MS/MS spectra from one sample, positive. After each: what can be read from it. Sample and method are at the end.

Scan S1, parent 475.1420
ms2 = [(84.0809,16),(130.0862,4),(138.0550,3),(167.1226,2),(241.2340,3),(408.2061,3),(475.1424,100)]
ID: By mass alone: 138.0550 C7H8NO2+, 130.0862 C6H12NO2+, 84.0809 C5H10N+. Retention time: 0.4 min.

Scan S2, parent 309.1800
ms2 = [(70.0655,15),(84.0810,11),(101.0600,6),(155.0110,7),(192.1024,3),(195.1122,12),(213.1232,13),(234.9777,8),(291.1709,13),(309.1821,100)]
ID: Tentative composition C16H25N2O4+. This scan alone may not settle the call. (p = 0.88). Retention time: 0.5 min.
Peak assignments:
309.1821 C16H25N2O4+ (precursor)
291.1709 C16H23N2O3+ (loss of H2O)
213.1232 C10H17N2O3+ (loss of C6H8O)
195.1122 C10H15N2O2+
192.1024 C11H14NO2+
101.0600 C5H9O2+
84.0810 C5H10N+
70.0655 C4H8N+

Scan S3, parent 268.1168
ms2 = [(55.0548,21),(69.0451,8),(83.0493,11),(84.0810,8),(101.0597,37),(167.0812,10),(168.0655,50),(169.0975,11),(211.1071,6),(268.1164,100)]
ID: Ranked ion formulas (unconfirmed): C13H18NO5+, score 0.57. Top candidate: [M+H]+ of C13H17NO5. If C13H18NO5+: fragments: 168.0655 C8H10NO3+, 101.0597 C5H9O2+, 84.0810 C5H10N+, 83.0493 C5H7O+, 55.0548 C4H7+. Retention time: 0.5 min.

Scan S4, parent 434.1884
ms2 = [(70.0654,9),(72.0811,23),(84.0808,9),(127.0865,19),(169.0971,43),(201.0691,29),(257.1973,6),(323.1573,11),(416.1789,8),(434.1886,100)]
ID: Likely formula C17H31N5O4S2 ([M+H]+, ion C17H32N5O4S2+). Class: Carboxylic acids and derivatives. (p = 0.85). Retention time: 0.4 min.
Peak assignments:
434.1886 C17H32N5O4S2+ (precursor)
416.1789 C17H30N5O3S2+ (loss of H2O)
323.1573 C12H27N4O2S2+
257.1973 C12H25N4O2+
169.0971 C8H13N2O2+
127.0865 C6H11N2O+
84.0808 C5H10N+
72.0811 C4H10N+
70.0654 C4H8N+

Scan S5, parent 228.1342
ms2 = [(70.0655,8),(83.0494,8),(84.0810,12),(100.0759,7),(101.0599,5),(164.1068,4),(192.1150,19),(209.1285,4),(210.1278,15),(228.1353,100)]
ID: Ion formula C10H18N3O3+; adduct and structure open. Another ion of the same compound would help confirm this. (p = 0.91). Retention time: 0.5 min.
Peak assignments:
228.1353 C10H18N3O3+ (precursor)
101.0599 C5H9O2+
100.0759 C5H10NO+
84.0810 C5H10N+
83.0494 C5H7O+
70.0655 C4H8N+

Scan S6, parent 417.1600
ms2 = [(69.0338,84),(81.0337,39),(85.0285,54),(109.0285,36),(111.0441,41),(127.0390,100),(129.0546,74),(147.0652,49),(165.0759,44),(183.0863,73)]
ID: By mass alone: 165.0759 C6H13O5+, 147.0652 C6H11O4+, 129.0546 C6H9O3+, 127.0390 C6H7O3+, 111.0441 C6H7O2+, 109.0285 C6H5O2+, 85.0285 C4H5O2+, 81.0337 C5H5O+, 69.0338 C4H5O+. Retention time: 0.3 min.

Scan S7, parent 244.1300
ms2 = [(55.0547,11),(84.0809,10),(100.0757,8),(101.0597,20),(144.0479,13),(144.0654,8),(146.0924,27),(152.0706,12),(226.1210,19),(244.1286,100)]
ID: By mass alone: 152.0706 C8H10NO2+, 146.0924 C5H12N3O2+, 144.0654 C6H10NO3+, 101.0597 C5H9O2+, 100.0757 C5H10NO+, 84.0809 C5H10N+, 55.0547 C4H7+. Retention time: 0.4 min.

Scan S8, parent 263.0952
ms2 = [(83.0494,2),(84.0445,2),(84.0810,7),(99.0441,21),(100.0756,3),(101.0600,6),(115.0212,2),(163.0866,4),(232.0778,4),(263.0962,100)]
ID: Tentative composition C12H15N4OS+. This scan alone may not settle the call. Retention time: 0.5 min.

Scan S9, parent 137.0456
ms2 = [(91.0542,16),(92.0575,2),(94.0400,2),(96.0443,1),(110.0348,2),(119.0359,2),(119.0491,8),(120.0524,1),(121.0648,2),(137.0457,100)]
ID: Ion formula C5H5N4O+; adduct and structure open. Retention time: 0.3 min.

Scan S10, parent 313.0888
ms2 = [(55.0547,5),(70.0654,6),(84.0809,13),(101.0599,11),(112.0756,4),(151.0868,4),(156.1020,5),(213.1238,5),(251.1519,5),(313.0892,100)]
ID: By mass alone: 112.0756 C6H10NO+, 101.0599 C5H9O2+, 84.0809 C5H10N+, 70.0654 C4H8N+, 55.0547 C4H7+. Retention time: 0.5 min.

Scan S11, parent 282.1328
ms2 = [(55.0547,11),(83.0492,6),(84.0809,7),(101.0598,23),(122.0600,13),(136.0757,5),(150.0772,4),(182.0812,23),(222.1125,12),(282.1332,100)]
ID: Tentative composition C14H20NO5+. This scan alone may not settle the call. (p = 0.72). Retention time: 0.3 min.
Peak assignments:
282.1332 C14H20NO5+ (precursor)
222.1125 C12H16NO3+ (loss of C2H4O2)
182.0812 C9H12NO3+
136.0757 C8H10NO+
122.0600 C7H8NO+
101.0598 C5H9O2+
84.0809 C5H10N+
83.0492 C5H7O+
55.0547 C4H7+

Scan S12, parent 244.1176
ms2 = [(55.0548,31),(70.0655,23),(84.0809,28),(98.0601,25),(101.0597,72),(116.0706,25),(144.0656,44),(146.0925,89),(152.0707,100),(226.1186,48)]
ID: Likely formula C11H17NO5 ([M+H]+, ion C11H18NO5+). Class: Carboxylic acids and derivatives. (p = 0.80). Retention time: 0.3 min.
Structure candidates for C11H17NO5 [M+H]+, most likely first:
2-(cyclobutanecarbonylamino)hexanedioic acid, O=C(O)CCCC(NC(=O)C1CCC1)C(=O)O (0.32)
2-(3-methylbut-2-enoylamino)hexanedioic acid, CC(C)=CC(=O)NC(CCCC(=O)O)C(=O)O (0.06)
something else (0.62)
Peak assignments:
152.0707 C8H10NO2+ (loss of C3H8O3)
144.0656 C6H10NO3+
116.0706 C5H10NO2+
101.0597 C5H9O2+
98.0601 C5H8NO+
84.0809 C5H10N+
70.0655 C4H8N+
55.0548 C4H7+

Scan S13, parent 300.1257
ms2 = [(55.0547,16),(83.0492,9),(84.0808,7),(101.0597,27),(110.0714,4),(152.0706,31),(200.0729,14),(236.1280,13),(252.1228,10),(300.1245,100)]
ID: Ranked ion formulas (unconfirmed): C14H22NO4S+, score 0.42. Precursor loses CH4S to 252.1228. By mass alone: 152.0706 C8H10NO2+, 110.0714 C5H8N3+, 101.0597 C5H9O2+, 84.0808 C5H10N+, 83.0492 C5H7O+, 55.0547 C4H7+. Retention time: 0.4 min.

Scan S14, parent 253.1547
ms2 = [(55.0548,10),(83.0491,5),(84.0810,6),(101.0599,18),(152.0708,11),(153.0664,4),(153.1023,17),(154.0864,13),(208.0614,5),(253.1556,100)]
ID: Ion formula C13H21N2O3+; adduct and structure open. This scan alone may not settle the call. (p = 0.93). Retention time: 0.5 min.
Peak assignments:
253.1556 C13H21N2O3+ (precursor)
154.0864 C8H12NO2+ (loss of C5H9NO)
153.1023 C8H13N2O+
153.0664 C7H9N2O2+
152.0708 C8H10NO2+
101.0599 C5H9O2+
84.0810 C5H10N+
83.0491 C5H7O+
55.0548 C4H7+

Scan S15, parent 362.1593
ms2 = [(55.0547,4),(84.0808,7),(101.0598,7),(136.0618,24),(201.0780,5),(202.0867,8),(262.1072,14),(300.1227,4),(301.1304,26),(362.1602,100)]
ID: By mass alone: 136.0618 C5H6N5+, 101.0598 C5H9O2+, 84.0808 C5H10N+, 55.0547 C4H7+. Retention time: 0.5 min.

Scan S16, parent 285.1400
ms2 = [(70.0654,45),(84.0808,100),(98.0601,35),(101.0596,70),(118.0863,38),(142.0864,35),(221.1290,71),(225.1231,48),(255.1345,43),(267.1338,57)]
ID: By mass alone: 142.0864 C7H12NO2+, 101.0596 C5H9O2+, 84.0808 C5H10N+, 70.0654 C4H8N+. Retention time: 0.4 min.

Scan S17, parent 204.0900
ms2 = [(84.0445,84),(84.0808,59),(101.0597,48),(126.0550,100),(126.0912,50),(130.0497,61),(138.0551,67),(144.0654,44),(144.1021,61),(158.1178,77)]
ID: By mass alone: 138.0551 C7H8NO2+, 126.0912 C7H12NO+, 84.0808 C5H10N+, 84.0445 C4H6NO+. Retention time: 0.4 min.

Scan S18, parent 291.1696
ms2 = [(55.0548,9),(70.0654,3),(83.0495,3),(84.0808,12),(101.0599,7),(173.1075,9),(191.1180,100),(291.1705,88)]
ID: Tentative composition C16H23N2O3+. (p = 0.65). Retention time: 0.5 min.
Peak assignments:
291.1705 C16H23N2O3+ (precursor)
191.1180 C11H15N2O+
173.1075 C11H13N2+
101.0599 C5H9O2+
84.0808 C5H10N+
55.0548 C4H7+

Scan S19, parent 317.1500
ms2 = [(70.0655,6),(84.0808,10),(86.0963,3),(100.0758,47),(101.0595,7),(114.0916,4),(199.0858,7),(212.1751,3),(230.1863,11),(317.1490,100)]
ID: Ranked ion formulas (unconfirmed): C17H21N2O4+, score 0.09. By mass alone: 114.0916 C6H12NO+, 101.0595 C5H9O2+, 100.0758 C5H10NO+, 86.0963 C5H12N+, 84.0808 C5H10N+, 70.0655 C4H8N+. Retention time: 0.5 min.

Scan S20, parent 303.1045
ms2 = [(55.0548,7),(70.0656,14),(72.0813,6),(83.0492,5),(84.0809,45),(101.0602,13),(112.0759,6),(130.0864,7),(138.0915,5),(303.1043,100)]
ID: By mass alone: 101.0602 C5H9O2+, 84.0809 C5H10N+, 83.0492 C5H7O+, 72.0813 C4H10N+, 70.0656 C4H8N+, 55.0548 C4H7+. Retention time: 0.5 min.

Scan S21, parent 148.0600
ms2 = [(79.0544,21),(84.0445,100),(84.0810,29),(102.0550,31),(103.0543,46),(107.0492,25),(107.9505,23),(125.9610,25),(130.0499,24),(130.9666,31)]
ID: [M+H]+ of C5H9NO4, probably glutamic acid, NC(CCC(=O)O)C(=O)O. Retention time: 0.5 min.

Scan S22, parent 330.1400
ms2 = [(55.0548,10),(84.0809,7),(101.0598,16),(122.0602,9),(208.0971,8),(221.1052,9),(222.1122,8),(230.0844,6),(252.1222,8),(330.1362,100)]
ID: By mass alone: 122.0602 C7H8NO+, 101.0598 C5H9O2+, 84.0809 C5H10N+, 55.0548 C4H7+. Retention time: 0.4 min.

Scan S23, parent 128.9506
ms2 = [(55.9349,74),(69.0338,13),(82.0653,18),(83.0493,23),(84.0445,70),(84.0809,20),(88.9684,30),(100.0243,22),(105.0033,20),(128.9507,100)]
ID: Likely iron adduct ion: FeC2H3NO2+. This scan alone may not settle the call. (p = 0.95). Retention time: 0.4 min.

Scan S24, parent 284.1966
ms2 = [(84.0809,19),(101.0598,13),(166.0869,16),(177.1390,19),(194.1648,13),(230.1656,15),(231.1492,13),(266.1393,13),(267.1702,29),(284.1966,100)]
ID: Tentative composition C14H26N3O3+. This scan alone may not settle the call. (p = 0.75). Retention time: 0.5 min.
Peak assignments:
284.1966 C14H26N3O3+ (precursor)
267.1702 C14H23N2O3+ (loss of NH3)
231.1492 C14H19N2O+ (loss of 2 H2O + NH3)
230.1656 C14H20N3+ (loss of 3 H2O)
194.1648 C11H20N3+ (loss of C3H6O3)
177.1390 C11H17N2+
166.0869 C9H12NO2+
101.0598 C5H9O2+
84.0809 C5H10N+

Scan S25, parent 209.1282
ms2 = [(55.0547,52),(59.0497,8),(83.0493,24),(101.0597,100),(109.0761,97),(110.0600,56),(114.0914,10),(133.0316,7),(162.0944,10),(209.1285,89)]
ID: Tentative composition C11H17N2O2+. (p = 0.84). Retention time: 0.4 min.
Peak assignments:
209.1285 C11H17N2O2+ (precursor)
114.0914 C6H12NO+ (loss of C5H5NO)
110.0600 C6H8NO+ (loss of C5H9NO)
109.0761 C6H9N2+
101.0597 C5H9O2+
83.0493 C5H7O+
59.0497 C3H7O+
55.0547 C4H7+

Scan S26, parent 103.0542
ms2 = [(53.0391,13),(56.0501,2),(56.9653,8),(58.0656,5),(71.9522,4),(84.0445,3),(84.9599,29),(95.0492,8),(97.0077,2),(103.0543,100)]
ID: Ion formula C8H7+; adduct and structure open. This scan alone may not settle the call. Retention time: 0.5 min.

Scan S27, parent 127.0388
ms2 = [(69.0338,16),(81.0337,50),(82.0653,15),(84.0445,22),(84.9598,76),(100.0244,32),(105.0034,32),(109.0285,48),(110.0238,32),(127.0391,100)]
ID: Ion formula C6H7O3+; adduct and structure open. Retention time: 0.4 min.

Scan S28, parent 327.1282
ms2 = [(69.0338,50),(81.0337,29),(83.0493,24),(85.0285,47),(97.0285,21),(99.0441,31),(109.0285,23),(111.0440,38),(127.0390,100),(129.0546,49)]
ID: By mass alone: 129.0546 C6H9O3+, 127.0390 C6H7O3+, 111.0440 C6H7O2+, 109.0285 C6H5O2+, 99.0441 C5H7O2+, 97.0285 C5H5O2+, 85.0285 C4H5O2+, 83.0493 C5H7O+, 81.0337 C5H5O+, 69.0338 C4H5O+. Retention time: 0.3 min.

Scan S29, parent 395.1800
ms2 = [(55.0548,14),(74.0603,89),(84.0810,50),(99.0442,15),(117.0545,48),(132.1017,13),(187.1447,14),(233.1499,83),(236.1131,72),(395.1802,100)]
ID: Ranked ion formulas (unconfirmed): C19H27N2O7+, score 0.19. By mass alone: 132.1017 C6H14NO2+, 117.0545 C5H9O3+, 99.0442 C5H7O2+, 84.0810 C5H10N+, 74.0603 C3H8NO+, 55.0548 C4H7+. Retention time: 0.5 min.

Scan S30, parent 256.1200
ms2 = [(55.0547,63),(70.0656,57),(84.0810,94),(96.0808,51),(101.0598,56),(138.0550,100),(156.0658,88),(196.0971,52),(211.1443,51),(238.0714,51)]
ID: By mass alone: 156.0658 C7H10NO3+, 101.0598 C5H9O2+, 96.0808 C6H10N+, 84.0810 C5H10N+, 70.0656 C4H8N+, 55.0547 C4H7+. Retention time: 0.5 min.

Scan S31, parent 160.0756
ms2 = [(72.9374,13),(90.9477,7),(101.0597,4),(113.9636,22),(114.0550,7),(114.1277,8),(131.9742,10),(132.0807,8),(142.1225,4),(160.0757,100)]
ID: Ion formula C10H10NO+; adduct and structure open. This scan alone may not settle the call. Retention time: 0.4 min.

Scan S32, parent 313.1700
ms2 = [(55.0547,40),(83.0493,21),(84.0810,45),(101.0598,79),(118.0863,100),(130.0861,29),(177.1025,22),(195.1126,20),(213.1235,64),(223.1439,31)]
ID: By mass alone: 130.0861 C6H12NO2+, 118.0863 C5H12NO2+, 101.0598 C5H9O2+, 84.0810 C5H10N+, 83.0493 C5H7O+, 55.0547 C4H7+. Retention time: 0.4 min.

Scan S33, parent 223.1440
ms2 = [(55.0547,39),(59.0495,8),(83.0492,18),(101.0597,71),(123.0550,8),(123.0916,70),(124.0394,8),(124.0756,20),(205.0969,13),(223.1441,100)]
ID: Tentative composition C12H19N2O2+. This scan alone may not settle the call. (p = 0.89). Retention time: 0.4 min.
Peak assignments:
223.1441 C12H19N2O2+ (precursor)
124.0756 C7H10NO+ (loss of C5H9NO)
124.0394 C6H6NO2+ (loss of C6H13N)
123.0916 C7H11N2+
123.0550 C6H7N2O+
101.0597 C5H9O2+
83.0492 C5H7O+
59.0495 C3H7O+
55.0547 C4H7+

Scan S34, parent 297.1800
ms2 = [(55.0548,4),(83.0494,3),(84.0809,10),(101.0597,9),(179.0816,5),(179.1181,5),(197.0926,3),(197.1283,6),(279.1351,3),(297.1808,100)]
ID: Ranked ion formulas (unconfirmed): C15H25N2O4+, score 0.38. By mass alone: 101.0597 C5H9O2+, 84.0809 C5H10N+, 83.0494 C5H7O+, 55.0548 C4H7+. Retention time: 0.5 min.

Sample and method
Species: Rattus norvegicus
Mass spectrometer: Q Exactive
Preparation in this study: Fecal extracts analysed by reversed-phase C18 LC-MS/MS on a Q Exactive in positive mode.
Treatment: prebiotic diet
Material: feces
Study: ONR Primary - Rat - fecal
MassIVE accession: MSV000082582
